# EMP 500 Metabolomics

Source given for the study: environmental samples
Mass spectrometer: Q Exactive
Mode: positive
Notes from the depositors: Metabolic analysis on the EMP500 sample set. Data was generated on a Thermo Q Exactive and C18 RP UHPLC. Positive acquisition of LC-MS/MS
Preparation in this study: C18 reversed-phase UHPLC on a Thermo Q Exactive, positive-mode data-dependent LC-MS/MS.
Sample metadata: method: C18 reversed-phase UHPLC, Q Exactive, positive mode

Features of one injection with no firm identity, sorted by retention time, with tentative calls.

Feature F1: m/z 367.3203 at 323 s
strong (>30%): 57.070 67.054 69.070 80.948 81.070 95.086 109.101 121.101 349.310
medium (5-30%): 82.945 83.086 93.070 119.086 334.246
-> Tentative composition C23H43O3+.
Peaks:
- 57.070 = C4H9+
- 67.054 = C5H7+
- 69.070 = C5H9+
- 81.070 = C6H9+
- 83.086 = C6H11+
- 93.070 = C7H9+
- 95.086 = C7H11+
- 109.101 = C8H13+
- 119.086 = C9H11+
- 121.101 = C9H13+
- 349.310 = C23H41O2+ loss of H2O

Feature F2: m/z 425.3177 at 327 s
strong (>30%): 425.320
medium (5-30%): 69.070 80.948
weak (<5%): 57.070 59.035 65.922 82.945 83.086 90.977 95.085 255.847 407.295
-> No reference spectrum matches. No confident formula. Low-mass fragments fit 95.085 C7H11+, 83.086 C6H11+, 69.070 C5H9+, 57.070 C4H9+.

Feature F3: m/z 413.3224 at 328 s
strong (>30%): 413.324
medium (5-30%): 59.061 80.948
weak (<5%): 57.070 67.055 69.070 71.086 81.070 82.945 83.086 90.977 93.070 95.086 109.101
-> Tentative composition C22H46NaO5+. Another ion of the same compound would help confirm this.
